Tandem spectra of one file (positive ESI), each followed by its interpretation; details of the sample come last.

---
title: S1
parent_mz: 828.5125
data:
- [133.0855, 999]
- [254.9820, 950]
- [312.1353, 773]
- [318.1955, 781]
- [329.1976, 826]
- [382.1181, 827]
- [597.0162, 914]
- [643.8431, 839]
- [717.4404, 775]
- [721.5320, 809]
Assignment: Best ion formula, uncertain: C36H78NO19+. A better scan would help confirm this. RT 2.9 min. CE 35.

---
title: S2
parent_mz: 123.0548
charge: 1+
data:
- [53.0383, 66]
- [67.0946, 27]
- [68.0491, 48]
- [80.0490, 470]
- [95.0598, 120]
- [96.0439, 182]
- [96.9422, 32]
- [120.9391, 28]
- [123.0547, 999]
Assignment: [M+H]+ of C6H6N2O, probably Nicotinamide, NC(=O)c1cccnc1. RT 2.8 min. CE 35.
Possible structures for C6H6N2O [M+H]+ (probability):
Nicotinamide, NC(=O)c1cccnc1, p=88%
Isonicotinamide, NC(=O)c1ccncc1, p=4%
none of these, p=8%
Peak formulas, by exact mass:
53.0383 C4H5+ loss of C2H2N2O
68.0491 C4H6N+ loss of C2HNO
80.0490 C5H6N+ loss of HNCO
95.0598 C5H7N2+ loss of CO
96.0439 C5H6NO+ loss of HCN
123.0547 C6H7N2O+ precursor

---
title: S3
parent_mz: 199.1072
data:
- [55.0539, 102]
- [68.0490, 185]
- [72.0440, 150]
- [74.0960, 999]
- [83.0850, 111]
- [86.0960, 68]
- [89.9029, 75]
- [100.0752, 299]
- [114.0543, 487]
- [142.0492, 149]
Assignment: C9H15N2O3+; most likely C9H14N2O3 as [M+H]+. No structure assigned. RT 2.9 min. CE 35.
Peak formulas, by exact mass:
55.0539 C4H7+
68.0490 C4H6N+
72.0440 C3H6NO+
74.0960 C4H12N+
83.0850 C6H11+
86.0960 C5H12N+
100.0752 C5H10NO+ loss of C4H5NO2
114.0543 C5H8NO2+ loss of C4H7NO
142.0492 C6H8NO3+ loss of C3H7N

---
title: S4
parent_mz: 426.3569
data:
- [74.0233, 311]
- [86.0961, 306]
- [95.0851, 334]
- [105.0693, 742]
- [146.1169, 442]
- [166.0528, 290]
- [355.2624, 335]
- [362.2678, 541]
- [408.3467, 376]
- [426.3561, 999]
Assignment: Composition C25H48NO4+; not identified further. A better scan would help confirm this. The spectrum may be mixed. RT 2.6 min. CE 35.
Peak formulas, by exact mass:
74.0233 C2H4NO2+
86.0961 C5H12N+
95.0851 C7H11+
105.0693 C8H9+
146.1169 C7H16NO2+
426.3561 C25H48NO4+ precursor

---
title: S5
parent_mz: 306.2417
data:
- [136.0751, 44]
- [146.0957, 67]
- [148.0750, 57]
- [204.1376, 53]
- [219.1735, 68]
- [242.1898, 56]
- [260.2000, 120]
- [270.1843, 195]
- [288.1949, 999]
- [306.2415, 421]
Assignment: Composition C19H32NO2+; not identified further. A better scan would help confirm this. The spectrum may be mixed. RT 2.7 min. CE 35.

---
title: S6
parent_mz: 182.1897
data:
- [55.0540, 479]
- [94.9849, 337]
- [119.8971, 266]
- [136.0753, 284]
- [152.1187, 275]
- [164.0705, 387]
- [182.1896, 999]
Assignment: Composition C12H24N+; not identified further. RT 2.8 min. CE 35.

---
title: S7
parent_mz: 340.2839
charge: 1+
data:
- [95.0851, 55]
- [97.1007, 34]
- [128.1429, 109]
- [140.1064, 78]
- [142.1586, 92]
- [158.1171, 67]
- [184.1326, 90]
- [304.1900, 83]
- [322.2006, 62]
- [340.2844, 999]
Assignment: Best ion formula, uncertain: C20H38NO3+. RT 2.7 min. CE 35.
Peak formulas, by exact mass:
95.0851 C7H11+
97.1007 C7H13+
128.1429 C8H18N+
140.1064 C8H14NO+
142.1586 C9H20N+
158.1171 C8H16NO2+
184.1326 C10H18NO2+
340.2844 C20H38NO3+ precursor

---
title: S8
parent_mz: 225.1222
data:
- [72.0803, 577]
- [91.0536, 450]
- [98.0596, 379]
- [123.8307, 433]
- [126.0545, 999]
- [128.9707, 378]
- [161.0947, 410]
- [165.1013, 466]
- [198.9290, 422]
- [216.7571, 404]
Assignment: Composition C11H17N2O3+; not identified further. A better scan would help confirm this. RT 2.9 min. CE 35.
Peak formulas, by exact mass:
72.0803 C4H10N+
91.0536 C7H7+
98.0596 C5H8NO+
126.0545 C6H8NO2+ loss of C5H9NO
165.1013 C9H13N2O+ loss of C2H4O2

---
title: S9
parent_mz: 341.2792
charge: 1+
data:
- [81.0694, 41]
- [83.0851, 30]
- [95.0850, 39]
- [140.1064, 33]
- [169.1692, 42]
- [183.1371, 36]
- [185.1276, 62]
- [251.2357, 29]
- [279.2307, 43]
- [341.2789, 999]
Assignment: Composition C19H37N2O3+; not identified further. A better scan would help confirm this. RT 2.8 min. CE 35.
Peak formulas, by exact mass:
81.0694 C6H9+
83.0851 C6H11+
95.0850 C7H11+
140.1064 C8H14NO+
169.1692 C10H21N2+
183.1371 C11H19O2+
185.1276 C9H17N2O2+
251.2357 C17H31O+ loss of C2H6N2O2
279.2307 C18H31O2+ loss of CH6N2O
341.2789 C19H37N2O3+ precursor

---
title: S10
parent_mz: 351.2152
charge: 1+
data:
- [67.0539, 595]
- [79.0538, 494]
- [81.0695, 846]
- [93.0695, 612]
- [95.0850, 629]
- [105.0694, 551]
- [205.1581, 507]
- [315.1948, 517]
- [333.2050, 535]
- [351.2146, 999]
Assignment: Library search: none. No confident formula. Neutral losses: H2O to 333.2050, 2 H2O to 315.1948, C6H10O4 to 205.1581. RT 2.6 min. CE 35.

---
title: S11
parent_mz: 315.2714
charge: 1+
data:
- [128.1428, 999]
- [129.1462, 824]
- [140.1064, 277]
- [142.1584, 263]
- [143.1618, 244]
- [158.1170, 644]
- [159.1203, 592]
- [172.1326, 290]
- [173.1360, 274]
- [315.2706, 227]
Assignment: Composition C18H36NO3+; not identified further. The selected precursor is its M+1 isotope peak. RT 2.7 min. CE 35.

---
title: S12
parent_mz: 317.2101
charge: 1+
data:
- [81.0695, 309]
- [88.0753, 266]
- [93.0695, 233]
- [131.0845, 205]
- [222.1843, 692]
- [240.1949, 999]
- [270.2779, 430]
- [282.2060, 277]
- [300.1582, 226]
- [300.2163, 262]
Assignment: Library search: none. No confident formula. RT 2.6 min. CE 35.

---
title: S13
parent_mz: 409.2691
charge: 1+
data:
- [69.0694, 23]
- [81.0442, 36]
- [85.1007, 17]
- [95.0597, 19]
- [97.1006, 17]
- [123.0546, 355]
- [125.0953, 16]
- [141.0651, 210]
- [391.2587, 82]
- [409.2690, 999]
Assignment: Best ion formula, uncertain: C22H37N2O5+. RT 2.8 min. CE 35.
Peak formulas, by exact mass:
69.0694 C5H9+
81.0442 C4H5N2+
85.1007 C6H13+
95.0597 C5H7N2+
97.1006 C7H13+
123.0546 C6H7N2O+
125.0953 C8H13O+
141.0651 C6H9N2O2+
409.2690 C22H37N2O5+ precursor

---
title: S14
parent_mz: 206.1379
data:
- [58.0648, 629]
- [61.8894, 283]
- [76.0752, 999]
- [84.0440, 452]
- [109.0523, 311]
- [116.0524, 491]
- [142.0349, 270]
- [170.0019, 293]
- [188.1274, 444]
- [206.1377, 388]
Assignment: Tentatively Dexpanthenol, CC(C)(CO)C(O)C(=O)NCCCO or a related isomer (C9H19NO4, [M+H]+). RT 2.9 min. CE 35.
Possible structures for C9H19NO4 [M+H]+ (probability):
Dexpanthenol, CC(C)(CO)C(O)C(=O)NCCCO, p=39%
none of these, p=61%
Peak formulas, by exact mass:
58.0648 C3H8N+
76.0752 C3H10NO+
84.0440 C4H6NO+
109.0523 C6H7NO+•
188.1274 C9H18NO3+ loss of H2O
206.1377 C9H20NO4+ precursor

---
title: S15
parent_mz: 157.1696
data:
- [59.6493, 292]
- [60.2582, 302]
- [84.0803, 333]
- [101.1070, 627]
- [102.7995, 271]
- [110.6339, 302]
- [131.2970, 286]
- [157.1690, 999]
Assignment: Composition C9H21N2+; not identified further. A better scan would help confirm this. RT 2.7 min. CE 35.

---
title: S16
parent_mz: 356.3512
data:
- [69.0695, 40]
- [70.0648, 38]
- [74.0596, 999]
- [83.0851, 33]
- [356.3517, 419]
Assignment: C22H46NO2+; most likely C22H45NO2 as [M+H]+. No structure assigned. The spectrum may be mixed. RT 2.6 min. CE 35.
Peak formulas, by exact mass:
74.0596 C3H8NO+
356.3517 C22H46NO2+ precursor

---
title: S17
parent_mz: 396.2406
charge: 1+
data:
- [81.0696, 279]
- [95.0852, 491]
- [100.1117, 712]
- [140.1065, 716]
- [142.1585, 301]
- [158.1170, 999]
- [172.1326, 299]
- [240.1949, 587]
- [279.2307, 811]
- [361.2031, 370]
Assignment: Best ion formula, uncertain: C18H38NO6S+. A better scan would help confirm this. The spectrum may be mixed. RT 2.6 min. CE 35.
Peak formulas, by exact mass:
81.0696 C6H9+
95.0852 C7H11+
158.1170 C8H16NO2+
172.1326 C9H18NO2+
240.1949 C14H26NO2+
361.2031 C18H33O5S+ loss of H2O + NH3

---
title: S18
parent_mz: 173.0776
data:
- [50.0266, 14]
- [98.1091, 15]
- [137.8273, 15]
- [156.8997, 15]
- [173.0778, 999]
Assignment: Composition C6H14NaO4+; not identified further. Another ion of the same compound would help confirm this. RT 2.7 min. CE 35.

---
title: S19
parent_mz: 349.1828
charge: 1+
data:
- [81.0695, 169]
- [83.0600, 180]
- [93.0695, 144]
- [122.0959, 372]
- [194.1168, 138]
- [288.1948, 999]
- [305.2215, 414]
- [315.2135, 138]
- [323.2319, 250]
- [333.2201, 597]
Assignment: Composition C14H30NaO8+; not identified further. Another ion of the same compound would help confirm this. Much of the strong signal is not assigned to this ion. The spectrum may be mixed. RT 2.7 min. CE 35.

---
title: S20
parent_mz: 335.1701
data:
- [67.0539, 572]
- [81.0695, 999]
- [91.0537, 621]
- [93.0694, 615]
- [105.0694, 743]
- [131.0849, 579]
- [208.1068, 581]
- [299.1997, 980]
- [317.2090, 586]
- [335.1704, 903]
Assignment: Best ion formula, uncertain: C16H23N4O4+. A better scan would help confirm this. The spectrum may be mixed. RT 2.6 min. CE 35.
Peak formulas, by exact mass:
67.0539 C5H7+
81.0695 C6H9+
91.0537 C7H7+
93.0694 C7H9+
105.0694 C8H9+
131.0849 C10H11+
208.1068 C10H14N3O2+
335.1704 C16H23N4O4+ precursor

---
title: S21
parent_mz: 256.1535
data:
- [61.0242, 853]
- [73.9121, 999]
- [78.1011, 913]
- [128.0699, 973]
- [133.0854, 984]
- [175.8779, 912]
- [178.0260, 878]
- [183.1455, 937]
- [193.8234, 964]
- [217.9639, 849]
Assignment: Composition C13H22NO4+; not identified further. A better scan would help confirm this. Much of the strong signal is not assigned to this ion. RT 2.8 min. CE 35.

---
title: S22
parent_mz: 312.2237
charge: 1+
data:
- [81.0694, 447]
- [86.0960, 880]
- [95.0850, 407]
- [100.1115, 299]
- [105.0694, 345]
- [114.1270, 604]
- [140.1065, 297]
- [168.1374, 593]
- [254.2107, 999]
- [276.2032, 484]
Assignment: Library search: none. No confident formula. Neutral losses: 2 H2O to 276.2032. The spectrum may be mixed. RT 2.7 min. CE 35.

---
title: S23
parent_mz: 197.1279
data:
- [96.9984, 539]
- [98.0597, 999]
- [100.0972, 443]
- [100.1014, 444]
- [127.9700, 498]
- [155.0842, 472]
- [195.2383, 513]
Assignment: Best ion formula, uncertain: C10H17N2O2+. Much of the strong signal is not assigned to this ion. The spectrum may be mixed. RT 2.9 min. CE 35.

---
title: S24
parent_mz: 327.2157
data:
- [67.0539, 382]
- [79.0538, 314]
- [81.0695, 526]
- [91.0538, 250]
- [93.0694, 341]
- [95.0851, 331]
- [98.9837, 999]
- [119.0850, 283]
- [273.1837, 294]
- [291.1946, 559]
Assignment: C18H31O5+; most likely C18H30O5 as [M+H]+. No structure assigned. RT 2.6 min. CE 35.
Peak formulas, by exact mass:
67.0539 C5H7+
79.0538 C6H7+
81.0695 C6H9+
91.0538 C7H7+
93.0694 C7H9+
95.0851 C7H11+
119.0850 C9H11+
273.1837 C18H25O2+ loss of 3 H2O
291.1946 C18H27O3+ loss of 2 H2O

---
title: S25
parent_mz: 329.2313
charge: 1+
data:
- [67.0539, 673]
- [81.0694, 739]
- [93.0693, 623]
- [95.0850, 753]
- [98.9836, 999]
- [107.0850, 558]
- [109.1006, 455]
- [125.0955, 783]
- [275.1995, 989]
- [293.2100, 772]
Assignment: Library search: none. No confident formula. Neutral losses: 2 H2O to 293.2100, 3 H2O to 275.1995. RT 2.6 min. CE 35.

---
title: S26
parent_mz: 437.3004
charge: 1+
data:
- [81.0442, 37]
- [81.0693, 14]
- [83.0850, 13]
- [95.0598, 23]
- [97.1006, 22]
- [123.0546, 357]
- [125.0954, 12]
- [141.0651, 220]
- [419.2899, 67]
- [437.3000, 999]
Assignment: C24H41N2O5+; most likely C24H40N2O5 as [M+H]+. No structure assigned. A better scan would help confirm this. RT 2.7 min. CE 35.
Peak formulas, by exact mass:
81.0442 C4H5N2+
95.0598 C5H7N2+
97.1006 C7H13+
123.0546 C6H7N2O+
141.0651 C6H9N2O2+
437.3000 C24H41N2O5+ precursor

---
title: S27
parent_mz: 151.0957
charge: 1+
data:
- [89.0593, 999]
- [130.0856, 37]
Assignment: [M+H]+ of C6H14O4, probably Triethylene glycol, OCCOCCOCCO. RT 2.7 min. CE 35.
Possible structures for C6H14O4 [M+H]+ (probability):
Triethylene glycol, OCCOCCOCCO, p=81%
none of these, p=19%
Peak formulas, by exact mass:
89.0593 C4H9O2+ (piece *CCOCCO)

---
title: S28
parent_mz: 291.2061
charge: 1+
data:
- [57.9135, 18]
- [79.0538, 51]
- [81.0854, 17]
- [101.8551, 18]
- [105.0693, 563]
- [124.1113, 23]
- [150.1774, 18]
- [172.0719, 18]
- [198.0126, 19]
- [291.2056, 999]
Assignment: Best ion formula, uncertain: C17H27N2O2+. A better scan would help confirm this. RT 2.9 min. CE 35.
Possible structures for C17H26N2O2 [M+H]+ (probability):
CC(=O)N(CCC(=O)NCC(C)C)Cc1ccc(C)cc1, p=17%
tert-butyl 4-(2-phenylethyl)piperazine-1-carboxylate, CC(C)(C)OC(=O)N1CCN(CCc2ccccc2)CC1, p=3%
none of these, p=80%
Peak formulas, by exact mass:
79.0538 C6H7+
105.0693 C8H9+
124.1113 C8H14N+
291.2056 C17H27N2O2+ precursor

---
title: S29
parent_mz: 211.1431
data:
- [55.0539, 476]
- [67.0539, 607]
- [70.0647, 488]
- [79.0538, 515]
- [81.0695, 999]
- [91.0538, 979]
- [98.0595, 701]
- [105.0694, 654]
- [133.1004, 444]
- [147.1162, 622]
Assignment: Best ion formula, uncertain: C11H19N2O2+. The spectrum may be mixed. RT 2.6 min. CE 35.
Peak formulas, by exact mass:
55.0539 C4H7+
67.0539 C5H7+
70.0647 C4H8N+
79.0538 C6H7+
81.0695 C6H9+
91.0538 C7H7+
98.0595 C5H8NO+
105.0694 C8H9+
133.1004 C10H13+ loss of CH6N2O2

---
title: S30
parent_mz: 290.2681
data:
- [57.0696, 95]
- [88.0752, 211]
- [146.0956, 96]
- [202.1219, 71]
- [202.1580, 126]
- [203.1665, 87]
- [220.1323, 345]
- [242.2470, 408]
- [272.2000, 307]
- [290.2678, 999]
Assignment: Best ion formula, uncertain: C16H36NO3+. The spectrum may be mixed. RT 2.7 min. CE 35.

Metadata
Sample origin: Homo sapiens
Acquired on: Obitrap ID-X Tribrid
Material: tibial bone
Time: 872 days post-mortem
Decomposition stage: Skeletonised
Method: HILIC, positive ESI, metabolomics
Clinical group: deceased body donor
Dataset: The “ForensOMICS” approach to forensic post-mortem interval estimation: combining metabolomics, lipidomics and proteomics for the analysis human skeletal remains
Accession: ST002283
